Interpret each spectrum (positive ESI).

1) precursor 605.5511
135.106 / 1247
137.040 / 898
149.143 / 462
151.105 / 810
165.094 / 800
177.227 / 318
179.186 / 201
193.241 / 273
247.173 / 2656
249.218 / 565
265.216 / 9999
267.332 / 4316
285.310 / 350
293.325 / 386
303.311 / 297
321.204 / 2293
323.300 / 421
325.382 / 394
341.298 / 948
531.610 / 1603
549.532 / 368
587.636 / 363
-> Ion formula probably C39H73O4+. Elutes at 19.2 min.

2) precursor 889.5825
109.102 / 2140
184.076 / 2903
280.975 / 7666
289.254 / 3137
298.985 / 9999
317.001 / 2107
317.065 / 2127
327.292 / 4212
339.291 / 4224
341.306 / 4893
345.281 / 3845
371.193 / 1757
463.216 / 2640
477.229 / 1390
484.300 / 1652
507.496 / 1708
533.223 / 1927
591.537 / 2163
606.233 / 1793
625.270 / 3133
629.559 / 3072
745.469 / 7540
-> Ion formula probably C47H86O13P+. Elutes at 18.1 min.

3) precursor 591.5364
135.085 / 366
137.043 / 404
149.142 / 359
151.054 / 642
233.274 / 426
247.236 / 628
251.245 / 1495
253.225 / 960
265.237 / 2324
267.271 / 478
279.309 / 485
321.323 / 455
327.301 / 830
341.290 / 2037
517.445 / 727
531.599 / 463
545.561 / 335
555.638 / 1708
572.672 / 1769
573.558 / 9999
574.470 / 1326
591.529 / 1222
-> Ion formula C38H71O4+; adduct and structure open. A better scan would help confirm this. Some main peaks are unassigned, so the spectrum may be mixed. Elutes at 18.3 min.

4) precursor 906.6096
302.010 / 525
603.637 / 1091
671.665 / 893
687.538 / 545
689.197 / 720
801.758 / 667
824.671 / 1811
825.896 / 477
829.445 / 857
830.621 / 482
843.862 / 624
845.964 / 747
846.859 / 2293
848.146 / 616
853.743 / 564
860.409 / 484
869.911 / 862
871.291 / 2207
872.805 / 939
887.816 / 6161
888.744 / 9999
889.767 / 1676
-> Ion formula probably C47H89NO13P+. Some main peaks are unassigned, so the spectrum may be mixed. Elutes at 18.3 min.

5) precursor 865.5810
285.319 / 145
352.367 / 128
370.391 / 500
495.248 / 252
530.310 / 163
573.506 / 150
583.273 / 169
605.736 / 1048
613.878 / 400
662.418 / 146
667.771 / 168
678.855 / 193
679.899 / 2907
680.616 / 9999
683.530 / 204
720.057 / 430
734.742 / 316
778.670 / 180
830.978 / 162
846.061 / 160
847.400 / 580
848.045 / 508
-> Ion formula probably C45H86O13P+. This ion alone may not settle the call. Elutes at 19.0 min.

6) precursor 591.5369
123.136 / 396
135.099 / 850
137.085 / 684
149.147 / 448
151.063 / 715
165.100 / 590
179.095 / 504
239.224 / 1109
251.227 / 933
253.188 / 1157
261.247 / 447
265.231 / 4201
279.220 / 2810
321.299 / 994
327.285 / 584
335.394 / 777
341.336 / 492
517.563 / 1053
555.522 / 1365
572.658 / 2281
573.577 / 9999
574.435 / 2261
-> Ion formula C38H71O4+; adduct and structure open. A better scan would help confirm this. Some main peaks are unassigned, so the spectrum may be mixed. Elutes at 18.2 min.

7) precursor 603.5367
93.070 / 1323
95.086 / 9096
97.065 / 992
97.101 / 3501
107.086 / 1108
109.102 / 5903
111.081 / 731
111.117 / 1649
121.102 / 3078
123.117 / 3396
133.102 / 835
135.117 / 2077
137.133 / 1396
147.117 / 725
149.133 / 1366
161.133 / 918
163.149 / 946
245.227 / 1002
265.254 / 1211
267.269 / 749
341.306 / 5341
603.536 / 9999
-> C39H71O4+; most likely C39H72O5 as [M+H-H2O]+. No structure assigned. Elutes at 18.0 min.
Peak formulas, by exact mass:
  93.070 C7H9+
  95.086 C7H11+
  97.065 C6H9O+
  97.101 C7H13+
  107.086 C8H11+
  109.102 C8H13+
  111.081 C7H11O+
  111.117 C8H15+
  121.102 C9H13+
  123.117 C9H15+
  133.102 C10H13+
  135.117 C10H15+
  137.133 C10H17+
  147.117 C11H15+
  149.133 C11H17+
  161.133 C12H17+
  163.149 C12H19+
  245.227 C18H29+
  265.254 C18H33O+
  267.269 C18H35O+
  341.306 C21H41O3+
  603.536 C39H71O4+ (precursor)

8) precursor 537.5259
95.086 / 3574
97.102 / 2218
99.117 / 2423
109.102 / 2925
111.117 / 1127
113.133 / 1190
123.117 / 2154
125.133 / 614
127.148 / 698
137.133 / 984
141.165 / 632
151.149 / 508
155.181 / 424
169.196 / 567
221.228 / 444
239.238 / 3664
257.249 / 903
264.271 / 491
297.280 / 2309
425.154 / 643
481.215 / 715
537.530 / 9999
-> Ranked ion formulas (unconfirmed): C35H69O3+ 0.84. The first would be C35H68O3 as [M+H]+. Under C35H69O3+: main product ions: 297.280 C19H37O2+, 257.249 C16H33O2+, 239.238 C16H31O+, 221.228 C16H29+, 169.196 C12H25+, 155.181 C11H23+, 151.149 C11H19+, 141.165 C10H21+, 137.133 C10H17+, 127.148 C9H19+, 125.133 C9H17+, 123.117 C9H15+, 113.133 C8H17+, 111.117 C8H15+, 109.102 C8H13+, 99.117 C7H15+, 97.102 C7H13+, 95.086 C7H11+. Elutes at 17.9 min.

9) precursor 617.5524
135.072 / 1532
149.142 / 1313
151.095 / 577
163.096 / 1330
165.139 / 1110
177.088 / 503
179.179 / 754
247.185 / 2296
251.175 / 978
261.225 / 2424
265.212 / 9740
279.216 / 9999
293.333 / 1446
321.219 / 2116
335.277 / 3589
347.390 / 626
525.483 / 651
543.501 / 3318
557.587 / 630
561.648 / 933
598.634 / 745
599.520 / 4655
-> Ion formula C40H73O4+; adduct and structure open. A better scan would help confirm this. Some main peaks are unassigned, so the spectrum may be mixed. Elutes at 18.1 min.

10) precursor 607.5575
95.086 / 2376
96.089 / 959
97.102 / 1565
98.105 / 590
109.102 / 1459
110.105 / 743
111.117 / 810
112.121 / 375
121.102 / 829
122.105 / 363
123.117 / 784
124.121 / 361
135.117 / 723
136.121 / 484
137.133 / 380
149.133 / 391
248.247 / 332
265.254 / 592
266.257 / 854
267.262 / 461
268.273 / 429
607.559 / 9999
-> Small ions: 149.133 C11H17+, 137.133 C10H17+, 135.117 C10H15+, 123.117 C9H15+, 121.102 C9H13+, 111.117 C8H15+, 109.102 C8H13+, 97.102 C7H13+, 95.086 C7H11+. Elutes at 19.0 min.

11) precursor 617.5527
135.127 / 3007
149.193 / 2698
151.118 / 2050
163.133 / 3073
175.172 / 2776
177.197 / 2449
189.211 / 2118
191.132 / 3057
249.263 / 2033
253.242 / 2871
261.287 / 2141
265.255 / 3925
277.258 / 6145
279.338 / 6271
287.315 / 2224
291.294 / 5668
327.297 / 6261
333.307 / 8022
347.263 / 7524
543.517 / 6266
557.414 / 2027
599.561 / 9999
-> Ion formula probably C40H73O4+. Some main peaks are unassigned, so the spectrum may be mixed. Elutes at 18.4 min.

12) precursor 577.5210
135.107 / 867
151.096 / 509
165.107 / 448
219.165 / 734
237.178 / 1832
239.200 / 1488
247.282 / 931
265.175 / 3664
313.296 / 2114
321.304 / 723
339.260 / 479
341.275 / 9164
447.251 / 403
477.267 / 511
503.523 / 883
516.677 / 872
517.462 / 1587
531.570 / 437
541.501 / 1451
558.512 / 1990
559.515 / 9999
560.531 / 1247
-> Ion formula probably C37H69O4+. Some main peaks are unassigned, so the spectrum may be mixed. Elutes at 17.9 min.

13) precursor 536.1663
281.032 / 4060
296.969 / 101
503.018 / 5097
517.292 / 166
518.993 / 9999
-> Likely siloxane background ion. A better scan would help confirm this. Elutes at 19.1 min.

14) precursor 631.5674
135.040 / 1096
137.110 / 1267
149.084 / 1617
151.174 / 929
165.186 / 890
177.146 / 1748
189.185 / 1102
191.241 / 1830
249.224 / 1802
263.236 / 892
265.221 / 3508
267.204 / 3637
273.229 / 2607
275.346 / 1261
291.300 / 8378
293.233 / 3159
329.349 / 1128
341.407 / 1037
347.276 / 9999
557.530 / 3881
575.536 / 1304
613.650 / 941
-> Ion formula probably C41H75O4+. Some main peaks are unassigned, so the spectrum may be mixed. Elutes at 19.2 min.

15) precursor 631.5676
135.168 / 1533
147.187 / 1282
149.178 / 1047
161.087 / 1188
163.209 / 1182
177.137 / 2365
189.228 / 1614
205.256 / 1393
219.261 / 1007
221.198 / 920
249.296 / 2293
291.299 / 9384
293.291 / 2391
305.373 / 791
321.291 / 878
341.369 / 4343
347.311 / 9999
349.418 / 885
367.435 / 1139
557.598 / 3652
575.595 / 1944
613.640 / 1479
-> Ion formula probably C41H75O4+. A better scan would help confirm this. Some main peaks are unassigned, so the spectrum may be mixed. Elutes at 19.3 min.

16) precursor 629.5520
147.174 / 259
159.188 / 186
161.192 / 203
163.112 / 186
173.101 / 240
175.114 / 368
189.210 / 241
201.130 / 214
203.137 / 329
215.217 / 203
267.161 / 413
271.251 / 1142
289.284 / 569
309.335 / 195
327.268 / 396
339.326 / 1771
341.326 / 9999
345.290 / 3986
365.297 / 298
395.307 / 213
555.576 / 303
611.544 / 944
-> Ion formula probably C41H73O4+. Some main peaks are unassigned, so the spectrum may be mixed. Elutes at 18.4 min.

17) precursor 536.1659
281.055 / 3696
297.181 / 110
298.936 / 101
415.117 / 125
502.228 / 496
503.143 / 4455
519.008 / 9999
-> Likely siloxane background ion. A better scan would help confirm this. Elutes at 19.0 min.

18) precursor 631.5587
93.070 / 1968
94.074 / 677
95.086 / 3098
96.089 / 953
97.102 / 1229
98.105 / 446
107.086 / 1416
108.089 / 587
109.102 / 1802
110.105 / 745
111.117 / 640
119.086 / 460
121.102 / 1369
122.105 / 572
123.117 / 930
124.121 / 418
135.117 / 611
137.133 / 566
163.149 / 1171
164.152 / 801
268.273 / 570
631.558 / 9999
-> Small ions: 163.149 C12H19+, 137.133 C10H17+, 135.117 C10H15+, 123.117 C9H15+, 121.102 C9H13+, 119.086 C9H11+, 111.117 C8H15+, 109.102 C8H13+, 107.086 C8H11+, 97.102 C7H13+, 95.086 C7H11+, 93.070 C7H9+. Elutes at 18.1 min.

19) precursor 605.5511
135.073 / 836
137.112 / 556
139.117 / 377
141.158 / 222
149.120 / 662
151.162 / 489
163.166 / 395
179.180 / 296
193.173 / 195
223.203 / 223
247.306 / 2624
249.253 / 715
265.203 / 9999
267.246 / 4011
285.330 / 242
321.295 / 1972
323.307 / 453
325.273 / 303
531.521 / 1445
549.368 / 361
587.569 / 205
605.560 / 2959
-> Ion formula probably C39H73O4+. A better scan would help confirm this. Some main peaks are unassigned, so the spectrum may be mixed. Elutes at 19.1 min.

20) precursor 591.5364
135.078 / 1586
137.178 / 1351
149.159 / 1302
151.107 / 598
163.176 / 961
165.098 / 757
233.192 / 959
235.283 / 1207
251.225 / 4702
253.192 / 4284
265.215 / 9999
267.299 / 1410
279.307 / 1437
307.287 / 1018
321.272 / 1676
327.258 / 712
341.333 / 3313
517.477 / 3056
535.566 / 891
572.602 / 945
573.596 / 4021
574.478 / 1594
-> Ion formula probably C38H71O4+. A better scan would help confirm this. Some main peaks are unassigned, so the spectrum may be mixed. Elutes at 18.0 min.

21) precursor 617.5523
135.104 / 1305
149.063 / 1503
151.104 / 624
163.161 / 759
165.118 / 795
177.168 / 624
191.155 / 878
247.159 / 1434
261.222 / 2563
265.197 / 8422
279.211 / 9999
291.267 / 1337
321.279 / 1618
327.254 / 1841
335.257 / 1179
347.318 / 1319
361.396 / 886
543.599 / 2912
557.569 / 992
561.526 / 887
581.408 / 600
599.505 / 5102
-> Ion formula probably C40H73O4+. Elutes at 18.2 min.
Peak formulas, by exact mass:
  261.222 C18H29O+
  265.197 C20H25+
  279.211 C21H27+
  321.279 C21H37O2+
  327.254 C19H35O4+
  347.318 C20H43O4+
  561.526 C37H69O3+ (C3H4O lost)

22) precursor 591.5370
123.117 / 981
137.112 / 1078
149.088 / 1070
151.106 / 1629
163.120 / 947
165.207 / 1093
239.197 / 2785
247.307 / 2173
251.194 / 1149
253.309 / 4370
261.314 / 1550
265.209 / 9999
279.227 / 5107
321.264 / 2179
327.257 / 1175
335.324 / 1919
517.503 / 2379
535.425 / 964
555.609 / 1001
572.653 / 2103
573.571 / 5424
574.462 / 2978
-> Ion formula probably C38H71O4+. A better scan would help confirm this. Some main peaks are unassigned, so the spectrum may be mixed. Elutes at 17.9 min.

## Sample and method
Organism or sample type: Homo sapiens
Acquired on: LTQ Orbitrap Velos
Study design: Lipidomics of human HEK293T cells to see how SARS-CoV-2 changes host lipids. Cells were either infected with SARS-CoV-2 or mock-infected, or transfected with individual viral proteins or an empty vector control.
Sample metadata: time: 24 h; strain: HEK293T-ACE2; material: cells; treatment: mock infection
Title: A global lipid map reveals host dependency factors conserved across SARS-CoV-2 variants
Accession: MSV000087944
